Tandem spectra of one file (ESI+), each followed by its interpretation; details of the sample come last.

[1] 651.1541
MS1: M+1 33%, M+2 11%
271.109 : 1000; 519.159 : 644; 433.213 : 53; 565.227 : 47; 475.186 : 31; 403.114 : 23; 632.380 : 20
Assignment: Composition C29H31O17+; not identified further. This scan alone may not settle the call. Much of the strong signal is not assigned to this ion. Observed at 3703 s. Collision energy 35.

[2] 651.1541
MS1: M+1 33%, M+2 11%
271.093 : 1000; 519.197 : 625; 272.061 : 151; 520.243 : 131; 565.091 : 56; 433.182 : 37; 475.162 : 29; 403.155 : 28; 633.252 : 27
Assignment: Composition C29H31O17+; not identified further. This scan alone may not settle the call. Much of the strong signal is not assigned to this ion. Observed at 3705 s. Collision energy 35.

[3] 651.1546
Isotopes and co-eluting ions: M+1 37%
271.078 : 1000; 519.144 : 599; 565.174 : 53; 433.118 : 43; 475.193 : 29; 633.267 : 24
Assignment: Composition C29H31O17+; not identified further. This scan alone may not settle the call. Much of the strong signal is not assigned to this ion. Observed at 3705 s. Collision energy 35.

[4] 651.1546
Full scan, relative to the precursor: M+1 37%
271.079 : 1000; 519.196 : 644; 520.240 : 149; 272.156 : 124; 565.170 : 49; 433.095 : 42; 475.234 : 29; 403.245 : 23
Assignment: Composition C29H31O17+; not identified further. This scan alone may not settle the call. Observed at 3707 s. Collision energy 35.

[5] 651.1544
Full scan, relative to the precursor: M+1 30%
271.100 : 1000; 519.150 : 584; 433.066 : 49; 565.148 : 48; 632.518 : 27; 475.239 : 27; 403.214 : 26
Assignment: Composition C29H31O17+; not identified further. This scan alone may not settle the call. Much of the strong signal is not assigned to this ion. Observed at 3708 s. Collision energy 35.

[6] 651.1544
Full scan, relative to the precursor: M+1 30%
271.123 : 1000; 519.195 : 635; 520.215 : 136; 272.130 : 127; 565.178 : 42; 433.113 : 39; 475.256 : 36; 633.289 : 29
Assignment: Composition C29H31O17+; not identified further. This scan alone may not settle the call. Much of the strong signal is not assigned to this ion. Observed at 3709 s. Collision energy 35.

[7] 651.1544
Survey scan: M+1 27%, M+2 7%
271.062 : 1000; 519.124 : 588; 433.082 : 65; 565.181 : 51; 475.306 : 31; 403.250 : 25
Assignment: Composition C29H31O17+; not identified further. This scan alone may not settle the call. Observed at 3710 s. Collision energy 35.

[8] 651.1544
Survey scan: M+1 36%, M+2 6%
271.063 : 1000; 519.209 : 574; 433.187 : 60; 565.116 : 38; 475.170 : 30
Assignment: Composition C29H31O17+; not identified further. This scan alone may not settle the call. Much of the strong signal is not assigned to this ion. Observed at 3712 s. Collision energy 35.

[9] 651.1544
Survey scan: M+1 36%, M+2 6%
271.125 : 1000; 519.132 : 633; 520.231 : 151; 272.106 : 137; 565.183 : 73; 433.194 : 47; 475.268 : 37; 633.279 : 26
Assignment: Composition C29H31O17+; not identified further. This scan alone may not settle the call. Much of the strong signal is not assigned to this ion. Observed at 3713 s. Collision energy 35.

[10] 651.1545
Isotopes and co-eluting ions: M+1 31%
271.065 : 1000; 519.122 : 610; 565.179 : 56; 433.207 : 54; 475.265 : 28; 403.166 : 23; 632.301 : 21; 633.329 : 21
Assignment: Composition C29H31O17+; not identified further. This scan alone may not settle the call. Observed at 3714 s. Collision energy 35.
Assigned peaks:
  m/z 271.065 C8H15O10+

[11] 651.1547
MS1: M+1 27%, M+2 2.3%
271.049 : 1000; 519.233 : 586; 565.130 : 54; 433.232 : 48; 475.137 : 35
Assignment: Composition C29H31O17+; not identified further. This scan alone may not settle the call. Much of the strong signal is not assigned to this ion. Observed at 3716 s. Collision energy 35.

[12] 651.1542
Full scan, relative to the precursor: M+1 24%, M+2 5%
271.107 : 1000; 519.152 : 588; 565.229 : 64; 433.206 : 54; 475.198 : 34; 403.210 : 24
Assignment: Composition C29H31O17+; not identified further. This scan alone may not settle the call. Much of the strong signal is not assigned to this ion. Observed at 3719 s. Collision energy 35.

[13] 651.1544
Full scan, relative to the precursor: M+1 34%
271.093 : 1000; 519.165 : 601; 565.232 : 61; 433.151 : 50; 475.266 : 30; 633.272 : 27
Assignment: Formula candidates: C21H37N2O17P2+ 0.10. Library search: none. Observed at 3721 s. Collision energy 35.

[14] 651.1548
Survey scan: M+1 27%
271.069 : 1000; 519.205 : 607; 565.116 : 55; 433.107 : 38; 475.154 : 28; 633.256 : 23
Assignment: Formula candidates: C37H26F3N2O4S+ 0.23. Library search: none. Observed at 3724 s. Collision energy 35.

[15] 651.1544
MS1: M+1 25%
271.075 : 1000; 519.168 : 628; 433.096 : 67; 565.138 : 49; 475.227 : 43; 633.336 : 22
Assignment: Formula candidates: C21H37N2O17P2+ 0.10. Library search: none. Observed at 3730 s. Collision energy 35.

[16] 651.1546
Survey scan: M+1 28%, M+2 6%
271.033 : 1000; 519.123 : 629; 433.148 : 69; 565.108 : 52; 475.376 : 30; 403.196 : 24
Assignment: Formula candidates: C23H32N4O16P+ 0.18. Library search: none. Observed at 3732 s. Collision energy 35.

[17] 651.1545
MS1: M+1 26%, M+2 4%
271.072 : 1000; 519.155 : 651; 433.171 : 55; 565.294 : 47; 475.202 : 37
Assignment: Formula candidates: C23H32N4O16P+ 0.11. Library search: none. Observed at 3735 s. Collision energy 35.

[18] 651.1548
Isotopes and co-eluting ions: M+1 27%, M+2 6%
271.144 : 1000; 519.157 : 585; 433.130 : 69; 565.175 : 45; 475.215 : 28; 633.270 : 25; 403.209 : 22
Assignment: Formula candidates: C21H37N2O17P2+ 0.12. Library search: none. Observed at 3749 s. Collision energy 35.

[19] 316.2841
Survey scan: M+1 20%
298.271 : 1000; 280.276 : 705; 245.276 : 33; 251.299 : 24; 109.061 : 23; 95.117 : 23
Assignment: Best ion formula, uncertain: C18H38NO3+. Observed at 3835 s. Collision energy 35.

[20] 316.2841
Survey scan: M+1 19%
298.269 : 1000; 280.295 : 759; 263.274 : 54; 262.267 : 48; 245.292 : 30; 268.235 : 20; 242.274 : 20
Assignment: Best ion formula, uncertain: C18H38NO3+. Much of the strong signal is not assigned to this ion. Observed at 3836 s. Collision energy 35.

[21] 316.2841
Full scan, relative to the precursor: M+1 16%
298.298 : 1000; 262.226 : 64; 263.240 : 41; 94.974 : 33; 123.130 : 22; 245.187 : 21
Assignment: Best ion formula, uncertain: C18H38NO3+. Much of the strong signal is not assigned to this ion. Observed at 3841 s. Collision energy 35.

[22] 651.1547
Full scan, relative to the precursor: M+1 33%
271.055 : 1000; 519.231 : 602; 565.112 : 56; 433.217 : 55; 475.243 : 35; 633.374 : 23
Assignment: Best ion formula, uncertain: C29H31O17+. Observed at 3853 s. Collision energy 35.
Candidates, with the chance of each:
  Malonylapiin, O=C(O)CC(=O)OCC1OC(Oc2cc(O)c3c(=O)cc(-c4ccc(O)cc4)oc3c2)C(OC2OCC(O)(CO)C2O)C(O)C1O as [M+H]+, p=0.10
  O=C(O)CC(=O)OCC1OC(Oc2cc3c(O)cc(O)cc3[o+]c2-c2ccc(O)cc2)C(OC2OCC(O)C(O)C2O)C(O)C1O as [M]+, p=0.03
  Apigenin 7-O-(6''-malonyl-apiosyl-glucoside), O=C(O)CC(=O)OCC1OC(OCC2OC(Oc3cc(O)c4c(=O)cc(-c5ccc(O)cc5)oc4c3)C(O)C(O)C2O)C(O)C1O as [M+H]+, p=0.03
  other, p=0.84

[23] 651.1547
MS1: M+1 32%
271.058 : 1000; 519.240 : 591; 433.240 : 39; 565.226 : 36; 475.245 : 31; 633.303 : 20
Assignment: Composition C29H31O17+; not identified further. This scan alone may not settle the call. Observed at 3856 s. Collision energy 35.

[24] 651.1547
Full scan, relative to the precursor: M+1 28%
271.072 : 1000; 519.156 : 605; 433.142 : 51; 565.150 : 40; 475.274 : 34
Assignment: Composition C29H31O17+; not identified further. This scan alone may not settle the call. Much of the strong signal is not assigned to this ion. Observed at 3863 s. Collision energy 35.

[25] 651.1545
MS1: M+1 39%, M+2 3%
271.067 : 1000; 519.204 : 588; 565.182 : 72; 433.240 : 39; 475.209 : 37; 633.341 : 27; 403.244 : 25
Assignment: Composition C29H31O17+; not identified further. This scan alone may not settle the call. Observed at 3875 s. Collision energy 35.

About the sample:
Listed for the study as a whole: Petroselinum crispum, blank sample
Instrument: LTQ-FT (Thermo Fisher Scientific)
Sample metadata: treatment: cultivation shelf grown; tissue: shoot; organism: Petroselinum crispum; cultivar: Paramount
Title: LC-MS analysis of parsley
Accession: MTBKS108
